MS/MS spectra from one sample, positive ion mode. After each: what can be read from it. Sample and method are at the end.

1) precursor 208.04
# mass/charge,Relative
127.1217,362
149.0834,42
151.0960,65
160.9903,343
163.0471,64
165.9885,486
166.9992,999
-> Likely inorganic or metal-containing ion. This scan alone may not settle the call. RT = 1045 s

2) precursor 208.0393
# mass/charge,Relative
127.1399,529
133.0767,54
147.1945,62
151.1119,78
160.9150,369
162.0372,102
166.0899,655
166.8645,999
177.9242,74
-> Likely inorganic or metal-containing ion. This scan alone may not settle the call. RT = 1030 s

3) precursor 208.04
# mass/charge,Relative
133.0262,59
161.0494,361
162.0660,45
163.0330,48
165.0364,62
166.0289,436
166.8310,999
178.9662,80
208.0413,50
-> Likely inorganic or metal-containing ion. This scan alone may not settle the call. RT = 1027 s

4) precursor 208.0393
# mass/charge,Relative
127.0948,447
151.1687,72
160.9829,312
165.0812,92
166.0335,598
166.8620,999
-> Likely inorganic or metal-containing ion. This scan alone may not settle the call. RT = 1051 s

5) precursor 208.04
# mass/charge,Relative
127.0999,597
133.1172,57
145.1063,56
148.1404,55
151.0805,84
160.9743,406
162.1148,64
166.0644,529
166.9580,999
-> Likely inorganic or metal-containing ion. This scan alone may not settle the call. RT = 1026 s

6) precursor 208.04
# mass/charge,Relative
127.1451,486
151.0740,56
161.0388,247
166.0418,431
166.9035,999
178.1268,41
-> Likely inorganic or metal-containing ion. This scan alone may not settle the call. RT = 1043 s

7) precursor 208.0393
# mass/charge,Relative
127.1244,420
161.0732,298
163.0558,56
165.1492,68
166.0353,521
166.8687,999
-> Likely inorganic or metal-containing ion. This scan alone may not settle the call. RT = 1044 s

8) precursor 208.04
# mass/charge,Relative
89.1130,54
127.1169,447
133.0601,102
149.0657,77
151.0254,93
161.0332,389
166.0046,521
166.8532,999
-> Likely inorganic or metal-containing ion. This scan alone may not settle the call. RT = 1037 s

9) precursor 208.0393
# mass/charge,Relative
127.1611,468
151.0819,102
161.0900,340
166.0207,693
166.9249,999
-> Likely inorganic or metal-containing ion. This scan alone may not settle the call. RT = 1039 s

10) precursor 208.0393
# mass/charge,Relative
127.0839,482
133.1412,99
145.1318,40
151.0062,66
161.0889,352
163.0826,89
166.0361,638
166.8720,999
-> Likely inorganic or metal-containing ion. This scan alone may not settle the call. RT = 1033 s

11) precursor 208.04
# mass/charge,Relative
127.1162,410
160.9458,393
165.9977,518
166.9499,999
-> Likely inorganic or metal-containing ion. This scan alone may not settle the call. RT = 1031 s

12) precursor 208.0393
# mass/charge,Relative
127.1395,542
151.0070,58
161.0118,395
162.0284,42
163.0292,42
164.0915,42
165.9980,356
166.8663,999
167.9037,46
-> Likely inorganic or metal-containing ion. This scan alone may not settle the call. RT = 1036 s

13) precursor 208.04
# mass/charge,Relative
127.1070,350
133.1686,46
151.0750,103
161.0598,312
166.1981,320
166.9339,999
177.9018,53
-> Likely inorganic or metal-containing ion. This scan alone may not settle the call. RT = 1025 s

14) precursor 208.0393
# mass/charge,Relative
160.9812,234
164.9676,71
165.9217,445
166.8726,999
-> Likely inorganic or metal-containing ion. This scan alone may not settle the call. RT = 1049 s

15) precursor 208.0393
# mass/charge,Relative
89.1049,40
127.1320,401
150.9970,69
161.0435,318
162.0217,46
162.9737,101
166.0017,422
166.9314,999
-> Likely inorganic or metal-containing ion. This scan alone may not settle the call. RT = 1029 s

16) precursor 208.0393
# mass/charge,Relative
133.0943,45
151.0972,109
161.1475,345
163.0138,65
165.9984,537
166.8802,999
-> Likely inorganic or metal-containing ion. This scan alone may not settle the call. RT = 1035 s

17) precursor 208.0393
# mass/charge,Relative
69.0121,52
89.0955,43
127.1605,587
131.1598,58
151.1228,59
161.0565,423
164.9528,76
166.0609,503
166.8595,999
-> Likely inorganic or metal-containing ion. This scan alone may not settle the call. RT = 1024 s

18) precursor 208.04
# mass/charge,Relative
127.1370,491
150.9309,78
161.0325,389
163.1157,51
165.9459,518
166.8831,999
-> Likely inorganic or metal-containing ion. This scan alone may not settle the call. RT = 1019 s

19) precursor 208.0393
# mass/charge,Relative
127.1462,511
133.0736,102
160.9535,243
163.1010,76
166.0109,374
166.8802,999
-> Likely inorganic or metal-containing ion. This scan alone may not settle the call. RT = 1022 s

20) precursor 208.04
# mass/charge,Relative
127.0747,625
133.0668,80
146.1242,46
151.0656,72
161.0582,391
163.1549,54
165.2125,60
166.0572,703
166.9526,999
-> Likely inorganic or metal-containing ion. This scan alone may not settle the call. RT = 1038 s

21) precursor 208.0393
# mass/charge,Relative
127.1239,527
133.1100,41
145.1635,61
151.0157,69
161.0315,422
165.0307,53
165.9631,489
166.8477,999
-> Likely inorganic or metal-containing ion. This scan alone may not settle the call. RT = 1049 s

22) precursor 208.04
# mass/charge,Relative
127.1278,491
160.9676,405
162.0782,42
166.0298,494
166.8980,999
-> Likely inorganic or metal-containing ion. This scan alone may not settle the call. RT = 1032 s

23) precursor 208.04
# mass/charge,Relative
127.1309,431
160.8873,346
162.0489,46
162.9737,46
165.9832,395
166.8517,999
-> Likely inorganic or metal-containing ion. RT = 1047 s

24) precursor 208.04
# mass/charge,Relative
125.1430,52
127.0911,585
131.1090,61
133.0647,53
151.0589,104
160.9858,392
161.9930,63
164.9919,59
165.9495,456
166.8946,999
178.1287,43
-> Likely inorganic or metal-containing ion. This scan alone may not settle the call. RT = 1042 s

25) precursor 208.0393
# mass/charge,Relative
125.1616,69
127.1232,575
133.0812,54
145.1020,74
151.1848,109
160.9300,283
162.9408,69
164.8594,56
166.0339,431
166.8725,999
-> Likely inorganic or metal-containing ion. This scan alone may not settle the call. RT = 1052 s

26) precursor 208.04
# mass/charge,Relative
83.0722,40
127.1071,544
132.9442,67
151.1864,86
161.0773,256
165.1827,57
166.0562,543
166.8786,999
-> Likely inorganic or metal-containing ion. This scan alone may not settle the call. RT = 1023 s

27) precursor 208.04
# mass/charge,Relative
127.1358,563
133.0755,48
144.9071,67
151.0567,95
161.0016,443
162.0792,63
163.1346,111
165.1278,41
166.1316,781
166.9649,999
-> Likely inorganic or metal-containing ion. This scan alone may not settle the call. RT = 1054 s

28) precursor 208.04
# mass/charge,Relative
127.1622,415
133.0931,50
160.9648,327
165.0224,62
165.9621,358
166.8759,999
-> Likely inorganic or metal-containing ion. This scan alone may not settle the call. RT = 1046 s

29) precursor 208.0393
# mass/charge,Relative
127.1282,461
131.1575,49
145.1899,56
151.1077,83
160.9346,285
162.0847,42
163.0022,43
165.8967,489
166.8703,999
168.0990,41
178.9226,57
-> Likely inorganic or metal-containing ion. This scan alone may not settle the call. RT = 1040 s

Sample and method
Sample origin: Thalassiosira pseudonana
Instrument: Thermo Scientific LTQ FT Ultra
Extract: 90:10 water:acetonitrile
Method: reverse phase LC, LTQ FT Ultra, ESI positive
Data set: MetaboLights MTBLS144 - GNPS Dissolved organic matter produced by Thalassiosira pseudonana
Keywords: Thalassiosira pseudonana
